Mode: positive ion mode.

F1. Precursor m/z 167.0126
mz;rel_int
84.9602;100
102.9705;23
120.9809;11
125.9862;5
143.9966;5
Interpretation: Likely inorganic or metal-containing ion. Elutes at 2.8 min.

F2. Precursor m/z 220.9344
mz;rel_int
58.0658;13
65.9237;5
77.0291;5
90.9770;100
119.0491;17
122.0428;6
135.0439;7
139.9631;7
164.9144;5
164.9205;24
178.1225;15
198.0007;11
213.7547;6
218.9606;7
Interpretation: Likely inorganic or metal-containing ion. Elutes at 2.8 min.

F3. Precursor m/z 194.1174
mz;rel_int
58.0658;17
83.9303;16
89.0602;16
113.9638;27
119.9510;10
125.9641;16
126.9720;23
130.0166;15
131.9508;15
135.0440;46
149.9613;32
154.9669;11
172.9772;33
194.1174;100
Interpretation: Composition C11H16NO2+; not identified further. This scan alone may not settle the call. Much of the strong signal is not assigned to this ion. Elutes at 2.8 min.

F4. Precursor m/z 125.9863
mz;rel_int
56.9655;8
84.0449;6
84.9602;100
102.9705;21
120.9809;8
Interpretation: Likely calcium adduct ion: CaC3H4NO2+. Elutes at 2.8 min.

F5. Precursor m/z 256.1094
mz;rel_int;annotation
80.9485;9;
108.0447;6;C6H6NO+ (loss of C7H13ClO)
114.1349;5;
118.8491;5;
131.0731;9;
139.0305;6;C8H8Cl+ (loss of C5H11NO2)
140.0680;46;
166.0415;12;C9H9ClN+ (loss of C4H10O2)
167.0494;8;
184.0522;6;C9H11ClNO+ (loss of C4H8O)
209.8373;7;
238.0989;100;C13H17ClNO+ (loss of H2O)
239.1023;24;
240.0957;31;
Interpretation: [M+H]+ of C13H18ClNO2; a weak lead is Radafaxine, CC1NC(C)(C)COC1(O)c1cccc(Cl)c1 or something close to it. This scan alone may not settle the call. Elutes at 2.8 min.
Chance of each structure for C13H18ClNO2 [M+H]+: Radafaxine, CC1NC(C)(C)COC1(O)c1cccc(Cl)c1 (0.27) | hydroxybupropion, CC(NC(C)(C)CO)C(=O)c1cccc(Cl)c1 (0.16) | none of these (0.57)

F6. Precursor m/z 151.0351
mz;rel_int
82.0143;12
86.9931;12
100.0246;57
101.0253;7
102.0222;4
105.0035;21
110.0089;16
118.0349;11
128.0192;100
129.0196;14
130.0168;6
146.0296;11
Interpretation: Likely magnesium adduct ion: MgC5H7N2O2+. Elutes at 2.9 min.

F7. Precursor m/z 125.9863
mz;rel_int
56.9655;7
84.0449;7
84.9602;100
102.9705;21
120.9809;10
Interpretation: Likely calcium adduct ion: CaC3H4NO2+. Elutes at 3.0 min.

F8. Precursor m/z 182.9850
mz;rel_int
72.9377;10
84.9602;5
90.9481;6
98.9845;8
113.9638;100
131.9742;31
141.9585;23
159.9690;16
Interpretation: Likely inorganic or metal-containing ion. Elutes at 3.0 min.

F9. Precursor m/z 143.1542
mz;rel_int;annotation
72.0814;29;C4H10N+ (loss of C4H9N)
84.9602;100;
85.0765;10;C4H9N2+ (loss of C4H10)
97.0079;9;
100.1124;93;C6H14N+ (loss of C2H5N)
102.0132;7;
102.9705;18;
114.1153;95;
115.1186;9;
120.0237;42;
120.9808;8;
121.9662;21;
122.0193;7;
143.1541;11;C8H19N2+ (precursor)
Interpretation: Likely formula C8H18N2 ([M+H]+, ion C8H19N2+). Elutes at 3.0 min.

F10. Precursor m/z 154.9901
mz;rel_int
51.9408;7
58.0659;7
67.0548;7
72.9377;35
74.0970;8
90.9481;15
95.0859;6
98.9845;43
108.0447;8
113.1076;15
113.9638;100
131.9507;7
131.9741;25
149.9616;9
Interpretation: Likely inorganic or metal-containing ion. Elutes at 3.0 min.

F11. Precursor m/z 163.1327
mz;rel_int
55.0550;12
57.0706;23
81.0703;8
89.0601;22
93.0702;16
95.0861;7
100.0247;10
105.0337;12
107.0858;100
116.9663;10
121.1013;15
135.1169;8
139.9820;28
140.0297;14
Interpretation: Likely formula C8H18O3 ([M+H]+, ion C8H19O3+). Elutes at 3.0 min.

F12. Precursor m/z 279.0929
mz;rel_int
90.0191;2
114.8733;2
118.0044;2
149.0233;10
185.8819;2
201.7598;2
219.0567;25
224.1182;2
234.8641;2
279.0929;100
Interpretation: Composition C18H16OP+; not identified further. This scan alone may not settle the call. Elutes at 3.1 min.

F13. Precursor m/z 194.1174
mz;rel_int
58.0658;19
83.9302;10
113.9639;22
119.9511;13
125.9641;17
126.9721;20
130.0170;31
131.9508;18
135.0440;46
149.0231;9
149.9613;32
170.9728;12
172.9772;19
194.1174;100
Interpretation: Composition C11H16NO2+; not identified further. This scan alone may not settle the call. Much of the strong signal is not assigned to this ion. Elutes at 3.2 min.

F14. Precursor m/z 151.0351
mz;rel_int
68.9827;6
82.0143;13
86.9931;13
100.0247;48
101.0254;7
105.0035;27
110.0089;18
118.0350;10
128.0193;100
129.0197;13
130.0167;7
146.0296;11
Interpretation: Likely magnesium adduct ion: MgC5H7N2O2+. Elutes at 3.2 min.

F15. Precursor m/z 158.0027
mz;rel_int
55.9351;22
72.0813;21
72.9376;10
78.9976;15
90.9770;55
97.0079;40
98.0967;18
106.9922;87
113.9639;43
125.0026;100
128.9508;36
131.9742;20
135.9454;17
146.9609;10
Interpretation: No formula scored well. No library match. Elutes at 3.2 min.

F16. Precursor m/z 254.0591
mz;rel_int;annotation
92.0499;12;C6H6N+ (loss of C4H6N2O3S)
93.0576;10;C6H7N+•
99.0557;11;C4H7N2O+ (loss of C6H5NO2S)
108.0446;32;C6H6NO+ (loss of C4H6N2O2S)
140.0259;11;
147.0789;11;C8H9N3+•
156.0111;75;C6H6NO2S+ (loss of C4H6N2O)
160.0868;9;C9H10N3+ (loss of CH2O3S)
164.0259;24;
182.0364;100;
183.0399;11;
184.0336;18;
188.0818;7;C10H10N3O+ (loss of H2O2S)
254.0591;35;C10H12N3O3S+ (precursor)
Interpretation: Likely formula C10H11N3O3S ([M+H]+, ion C10H12N3O3S+). Elutes at 3.2 min.

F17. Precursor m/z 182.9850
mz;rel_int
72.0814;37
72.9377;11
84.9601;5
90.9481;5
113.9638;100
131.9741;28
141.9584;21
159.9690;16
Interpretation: Likely iron adduct ion: FeC5H7N2O2+. Elutes at 3.2 min.

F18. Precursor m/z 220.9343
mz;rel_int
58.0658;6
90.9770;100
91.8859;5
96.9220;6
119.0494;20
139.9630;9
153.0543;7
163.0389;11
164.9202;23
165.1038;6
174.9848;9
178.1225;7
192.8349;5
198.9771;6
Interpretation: Likely inorganic or metal-containing ion. Elutes at 3.3 min.

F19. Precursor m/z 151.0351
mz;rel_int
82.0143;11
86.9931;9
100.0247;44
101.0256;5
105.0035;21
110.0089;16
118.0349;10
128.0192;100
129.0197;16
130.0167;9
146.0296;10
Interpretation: Likely magnesium adduct ion: MgC5H7N2O2+. Elutes at 3.4 min.

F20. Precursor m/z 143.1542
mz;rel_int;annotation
72.0814;29;C4H10N+ (loss of C4H9N)
84.9602;80;
85.0765;9;C4H9N2+ (loss of C4H10)
98.0603;6;
100.1124;100;C6H14N+ (loss of C2H5N)
101.1157;9;
102.9705;17;
103.9559;9;
114.1153;94;
115.1186;7;
120.0237;37;
120.9810;7;
121.9663;32;
143.1541;17;C8H19N2+ (precursor)
Interpretation: Likely formula C8H18N2 ([M+H]+, ion C8H19N2+). Elutes at 3.4 min.

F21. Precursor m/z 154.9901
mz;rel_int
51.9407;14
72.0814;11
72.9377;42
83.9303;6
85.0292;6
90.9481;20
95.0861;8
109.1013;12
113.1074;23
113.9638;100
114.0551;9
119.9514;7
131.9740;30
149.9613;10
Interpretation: Likely inorganic or metal-containing ion. Elutes at 3.4 min.

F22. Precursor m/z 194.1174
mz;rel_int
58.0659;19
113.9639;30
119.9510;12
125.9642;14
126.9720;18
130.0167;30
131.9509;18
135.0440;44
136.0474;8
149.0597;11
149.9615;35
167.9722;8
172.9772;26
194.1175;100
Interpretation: Composition C11H16NO2+; not identified further. This scan alone may not settle the call. Much of the strong signal is not assigned to this ion. Elutes at 3.4 min.

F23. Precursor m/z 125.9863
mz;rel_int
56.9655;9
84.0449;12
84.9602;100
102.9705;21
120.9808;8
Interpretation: Likely calcium adduct ion: CaC3H4NO2+. Elutes at 3.4 min.

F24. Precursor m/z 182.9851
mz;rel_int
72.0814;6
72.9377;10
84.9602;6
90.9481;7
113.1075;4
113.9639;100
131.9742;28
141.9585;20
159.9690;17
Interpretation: Likely inorganic or metal-containing ion. Elutes at 3.5 min.

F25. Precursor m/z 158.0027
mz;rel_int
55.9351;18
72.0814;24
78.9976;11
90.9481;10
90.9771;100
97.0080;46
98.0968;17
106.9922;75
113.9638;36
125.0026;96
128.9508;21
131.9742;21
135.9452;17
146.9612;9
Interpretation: No formula scored well. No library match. Elutes at 3.7 min.

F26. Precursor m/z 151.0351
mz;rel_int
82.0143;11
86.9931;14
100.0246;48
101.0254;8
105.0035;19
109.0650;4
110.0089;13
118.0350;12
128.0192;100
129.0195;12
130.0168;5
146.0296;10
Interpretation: Likely magnesium adduct ion: MgC5H7N2O2+. Elutes at 3.7 min.

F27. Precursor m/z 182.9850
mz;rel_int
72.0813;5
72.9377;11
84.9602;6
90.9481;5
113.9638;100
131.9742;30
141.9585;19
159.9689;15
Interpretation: Likely inorganic or metal-containing ion. Elutes at 3.7 min.

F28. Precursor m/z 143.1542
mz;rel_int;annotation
72.0814;39;C4H10N+ (loss of C4H9N)
84.9601;70;
85.0764;8;C4H9N2+ (loss of C4H10)
97.0079;6;
98.0967;6;C6H12N+ (loss of C2H7N)
100.1124;100;C6H14N+ (loss of C2H5N)
102.0133;6;
102.9705;15;
103.9559;6;
114.1152;79;
115.1186;6;
120.0236;32;
121.9662;40;
143.1540;17;C8H19N2+ (precursor)
Interpretation: Likely formula C8H18N2 ([M+H]+, ion C8H19N2+). Elutes at 3.7 min.

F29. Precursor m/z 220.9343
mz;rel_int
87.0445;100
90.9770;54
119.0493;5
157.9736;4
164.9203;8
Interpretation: Likely inorganic or metal-containing ion. This scan alone may not settle the call. Elutes at 3.7 min.

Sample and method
Organism: Homo sapiens
Acquired on: Q Exactive
Material: blood plasma
Title: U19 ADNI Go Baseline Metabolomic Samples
Tags: plasma
Accession: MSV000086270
